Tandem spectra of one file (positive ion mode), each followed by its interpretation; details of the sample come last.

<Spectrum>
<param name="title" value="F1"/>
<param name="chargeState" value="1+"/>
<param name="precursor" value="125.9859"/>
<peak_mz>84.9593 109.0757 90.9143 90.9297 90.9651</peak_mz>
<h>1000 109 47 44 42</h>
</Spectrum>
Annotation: Likely inorganic or metal-containing ion. It comes off at 53 s.

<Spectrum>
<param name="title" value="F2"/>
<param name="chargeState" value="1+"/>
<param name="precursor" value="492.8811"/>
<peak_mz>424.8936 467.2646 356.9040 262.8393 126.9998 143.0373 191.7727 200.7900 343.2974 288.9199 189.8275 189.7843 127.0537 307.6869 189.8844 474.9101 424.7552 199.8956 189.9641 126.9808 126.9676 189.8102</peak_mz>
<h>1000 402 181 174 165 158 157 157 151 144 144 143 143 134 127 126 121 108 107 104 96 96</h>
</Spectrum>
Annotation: Likely inorganic or metal-containing ion. It comes off at 54 s.

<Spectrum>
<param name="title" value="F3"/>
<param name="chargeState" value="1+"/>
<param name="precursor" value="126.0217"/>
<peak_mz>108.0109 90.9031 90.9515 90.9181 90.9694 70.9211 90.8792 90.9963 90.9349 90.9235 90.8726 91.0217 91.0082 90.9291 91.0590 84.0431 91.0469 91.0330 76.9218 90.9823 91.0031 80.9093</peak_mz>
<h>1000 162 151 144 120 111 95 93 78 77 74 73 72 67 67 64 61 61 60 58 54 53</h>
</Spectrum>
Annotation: [M+H]+ of C2H7NO3S; best candidate, uncertain: Taurine, NCCS(=O)(=O)O. Class: Organic sulfonic acids and derivatives. It comes off at 57 s.
Ranked candidates for C2H7NO3S [M+H]+: Taurine, NCCS(=O)(=O)O (0.62); N-hydroxyethanesulfonimidic acid, CCS(=O)(O)=NO (0.04); none of these (0.34)
Assigned peaks: 108.0109 C2H6NO2S+ loss of H2O

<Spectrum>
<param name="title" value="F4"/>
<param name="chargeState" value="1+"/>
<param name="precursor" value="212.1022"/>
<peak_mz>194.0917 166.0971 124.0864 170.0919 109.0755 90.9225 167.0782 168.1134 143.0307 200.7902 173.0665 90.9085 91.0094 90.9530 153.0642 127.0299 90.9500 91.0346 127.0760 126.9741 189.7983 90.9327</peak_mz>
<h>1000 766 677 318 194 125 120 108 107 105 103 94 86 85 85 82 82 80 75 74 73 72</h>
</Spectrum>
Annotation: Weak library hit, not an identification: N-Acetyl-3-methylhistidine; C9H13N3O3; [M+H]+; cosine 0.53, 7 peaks. Tentative formulas, best first: C9H14N3O3+ 0.67. Top candidate: [M+H]+ of C9H13N3O3. If C9H14N3O3+: fragment formulas: 194.0917 C9H12N3O2+, 170.0919 C7H12N3O2+, 168.1134 C8H14N3O+, 166.0971 C8H12N3O+, 127.0760 C7H11O2+, 124.0864 C6H10N3+, 109.0755 C6H9N2+. Neutral losses: H2O to 194.0917, C2H2O to 170.0919, CO2 to 168.1134, CH2O2 to 166.0971. It comes off at 59 s.

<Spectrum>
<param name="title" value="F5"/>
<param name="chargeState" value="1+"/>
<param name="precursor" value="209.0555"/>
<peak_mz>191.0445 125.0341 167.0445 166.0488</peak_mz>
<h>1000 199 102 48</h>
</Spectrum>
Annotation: Likely formula C9H8N2O4 ([M+H]+, ion C9H9N2O4+). It comes off at 62 s.
Assigned peaks: 191.0445 C9H7N2O3+ loss of H2O; 167.0445 C7H7N2O3+ loss of C2H2O; 166.0488 C8H8NO3+ loss of HNCO; 125.0341 C5H5N2O2+ loss of C4H4O2

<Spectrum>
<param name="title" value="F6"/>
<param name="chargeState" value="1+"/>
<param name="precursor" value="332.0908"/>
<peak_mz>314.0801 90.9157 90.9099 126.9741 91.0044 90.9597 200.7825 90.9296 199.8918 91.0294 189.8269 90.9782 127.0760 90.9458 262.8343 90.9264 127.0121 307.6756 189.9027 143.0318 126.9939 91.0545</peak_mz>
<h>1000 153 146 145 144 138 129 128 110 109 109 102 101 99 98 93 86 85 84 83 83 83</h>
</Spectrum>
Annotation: Tentative formulas, best first: C12H18N3O6S+ 0.12. Neutral losses: H2O to 314.0801. It comes off at 90 s.

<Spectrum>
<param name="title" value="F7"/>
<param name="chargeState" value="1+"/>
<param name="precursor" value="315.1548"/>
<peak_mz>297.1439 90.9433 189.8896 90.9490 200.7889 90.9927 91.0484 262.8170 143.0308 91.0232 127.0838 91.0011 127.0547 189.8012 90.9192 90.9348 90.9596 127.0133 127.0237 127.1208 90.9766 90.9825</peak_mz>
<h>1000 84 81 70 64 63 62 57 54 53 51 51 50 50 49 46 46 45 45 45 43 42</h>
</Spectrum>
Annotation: Tentative composition C14H23N2O6+. It comes off at 231 s.
Assigned peaks: 297.1439 C14H21N2O5+ loss of H2O; 127.0547 C10H7+ loss of C4H16N2O6

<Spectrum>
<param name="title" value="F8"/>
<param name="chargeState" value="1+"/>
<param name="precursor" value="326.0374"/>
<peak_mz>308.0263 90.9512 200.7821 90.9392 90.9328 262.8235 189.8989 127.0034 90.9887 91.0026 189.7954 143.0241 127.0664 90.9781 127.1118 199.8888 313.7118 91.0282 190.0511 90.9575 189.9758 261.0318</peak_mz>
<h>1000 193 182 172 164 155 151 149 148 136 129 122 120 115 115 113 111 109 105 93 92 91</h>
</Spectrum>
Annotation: [M+H]+ of C11H11N5O3S2, probably Urothion, CSc1c(C(O)CO)sc2nc3nc(N)[nH]c(=O)c3nc12. Much of the strong signal is not assigned to this ion. It comes off at 247 s.

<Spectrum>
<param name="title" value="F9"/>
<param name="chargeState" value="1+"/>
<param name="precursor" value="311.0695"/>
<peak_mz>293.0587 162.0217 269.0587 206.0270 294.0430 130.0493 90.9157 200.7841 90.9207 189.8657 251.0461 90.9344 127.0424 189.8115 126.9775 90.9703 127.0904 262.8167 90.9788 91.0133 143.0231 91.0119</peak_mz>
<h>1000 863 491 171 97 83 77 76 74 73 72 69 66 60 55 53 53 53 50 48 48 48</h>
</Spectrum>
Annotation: Likely formula C13H14N2O5S ([M+H]+, ion C13H15N2O5S+). Class: Carboxylic acids and derivatives. It comes off at 263 s.
Assigned peaks: 294.0430 C13H12NO5S+ loss of NH3; 293.0587 C13H13N2O4S+ loss of H2O; 269.0587 C11H13N2O4S+ loss of C2H2O; 206.0270 C10H8NO2S+ loss of C3H7NO3; 162.0217 C5H8NO3S+ loss of C8H7NO2; 130.0493 C5H8NO3+ loss of C8H7NO2S

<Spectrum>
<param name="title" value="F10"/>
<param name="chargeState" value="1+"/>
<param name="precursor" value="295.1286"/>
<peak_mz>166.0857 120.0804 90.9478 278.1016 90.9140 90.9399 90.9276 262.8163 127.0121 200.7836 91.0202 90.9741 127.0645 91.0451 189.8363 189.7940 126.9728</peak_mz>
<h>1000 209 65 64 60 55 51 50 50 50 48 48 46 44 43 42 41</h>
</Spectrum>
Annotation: [M+H]+ of C14H18N2O5; best candidate, uncertain: Glutamylphenylalanine, NC(CCC(=O)NC(Cc1ccccc1)C(=O)O)C(=O)O. Class: Carboxylic acids and derivatives. It comes off at 264 s.
Ranked candidates for C14H18N2O5 [M+H]+: Glutamylphenylalanine, NC(CCC(=O)NC(Cc1ccccc1)C(=O)O)C(=O)O (0.62); none of these (0.38)
Assigned peaks: 278.1016 C14H16NO5+ loss of NH3; 166.0857 C9H12NO2+ loss of C5H7NO3; 120.0804 C8H10N+ loss of C6H9NO5

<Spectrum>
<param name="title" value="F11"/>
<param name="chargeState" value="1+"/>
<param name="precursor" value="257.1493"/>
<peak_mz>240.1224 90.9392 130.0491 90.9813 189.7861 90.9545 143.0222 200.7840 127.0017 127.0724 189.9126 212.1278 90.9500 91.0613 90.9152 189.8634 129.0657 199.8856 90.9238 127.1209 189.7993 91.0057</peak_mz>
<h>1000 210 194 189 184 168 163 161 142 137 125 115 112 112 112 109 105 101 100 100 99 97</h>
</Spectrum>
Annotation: Likely formula C12H20N2O4 ([M+H]+, ion C12H21N2O4+). It comes off at 346 s.

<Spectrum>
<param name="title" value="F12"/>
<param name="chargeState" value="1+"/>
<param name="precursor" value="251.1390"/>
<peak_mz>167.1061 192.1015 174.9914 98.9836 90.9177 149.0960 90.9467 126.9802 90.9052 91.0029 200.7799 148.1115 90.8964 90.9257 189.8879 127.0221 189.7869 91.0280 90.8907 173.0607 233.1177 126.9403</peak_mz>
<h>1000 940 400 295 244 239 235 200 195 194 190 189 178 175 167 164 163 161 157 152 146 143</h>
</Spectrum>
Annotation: Tentative composition C13H19N2O3+. Much of the strong signal is not assigned to this ion. It comes off at 409 s.

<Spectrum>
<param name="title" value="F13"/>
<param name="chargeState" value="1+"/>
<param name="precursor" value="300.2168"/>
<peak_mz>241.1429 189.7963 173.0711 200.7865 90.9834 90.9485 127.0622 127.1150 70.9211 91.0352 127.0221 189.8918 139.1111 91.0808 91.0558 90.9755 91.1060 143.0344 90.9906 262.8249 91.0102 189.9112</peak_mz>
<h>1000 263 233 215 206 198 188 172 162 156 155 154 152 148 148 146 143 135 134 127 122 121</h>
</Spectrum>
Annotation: Ion formula C16H30NO4+; adduct and structure open. Much of the strong signal is not assigned to this ion. It comes off at 451 s.

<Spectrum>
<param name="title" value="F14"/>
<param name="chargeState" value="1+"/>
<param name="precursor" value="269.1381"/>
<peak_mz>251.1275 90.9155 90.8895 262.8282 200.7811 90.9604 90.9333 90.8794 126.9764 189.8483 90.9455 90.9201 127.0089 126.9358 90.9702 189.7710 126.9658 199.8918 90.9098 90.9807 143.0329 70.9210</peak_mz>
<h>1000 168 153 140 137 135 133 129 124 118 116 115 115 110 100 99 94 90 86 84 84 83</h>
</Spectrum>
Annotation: Tentative composition C14H21O5+. Much of the strong signal is not assigned to this ion. It comes off at 519 s.

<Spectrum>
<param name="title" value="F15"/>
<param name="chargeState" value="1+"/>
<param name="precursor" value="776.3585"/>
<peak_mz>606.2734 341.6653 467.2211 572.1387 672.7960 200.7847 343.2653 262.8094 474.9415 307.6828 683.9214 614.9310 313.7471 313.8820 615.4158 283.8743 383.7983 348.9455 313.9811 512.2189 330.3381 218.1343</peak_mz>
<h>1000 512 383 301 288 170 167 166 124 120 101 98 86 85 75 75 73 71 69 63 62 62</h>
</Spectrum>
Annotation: Ion formula C40H54N7O5S2+; adduct and structure open. A better scan would help confirm this. It comes off at 540 s.

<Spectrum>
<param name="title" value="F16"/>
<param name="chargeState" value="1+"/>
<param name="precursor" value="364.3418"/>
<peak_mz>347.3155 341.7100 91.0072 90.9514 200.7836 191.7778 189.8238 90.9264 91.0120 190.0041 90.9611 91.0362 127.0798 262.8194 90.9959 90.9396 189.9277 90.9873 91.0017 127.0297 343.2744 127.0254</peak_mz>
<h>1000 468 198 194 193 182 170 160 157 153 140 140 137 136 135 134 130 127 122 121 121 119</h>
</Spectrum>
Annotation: Tentative composition C20H46NO4+. Much of the strong signal is not assigned to this ion. It comes off at 606 s.

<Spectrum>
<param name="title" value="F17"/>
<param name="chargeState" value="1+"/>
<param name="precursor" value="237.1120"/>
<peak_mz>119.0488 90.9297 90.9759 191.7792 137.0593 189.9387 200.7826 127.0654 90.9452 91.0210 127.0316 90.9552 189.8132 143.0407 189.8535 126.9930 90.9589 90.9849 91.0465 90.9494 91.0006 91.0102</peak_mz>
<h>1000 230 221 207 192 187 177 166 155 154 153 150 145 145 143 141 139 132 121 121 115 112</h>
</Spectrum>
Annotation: Tentative composition C13H17O4+. Much of the strong signal is not assigned to this ion. It comes off at 608 s.

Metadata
Organism: Homo sapiens
MS platform: LTQ Orbitrap
Treatment: blueberry (Vaccinium corymbosum) supplement
Method: positive ionization, DDA, LTQ Orbitrap
Time: 240 min
Material: urine
Study: FBMN Bilberry Blueberry Intervention Human Trial Urine
Accession: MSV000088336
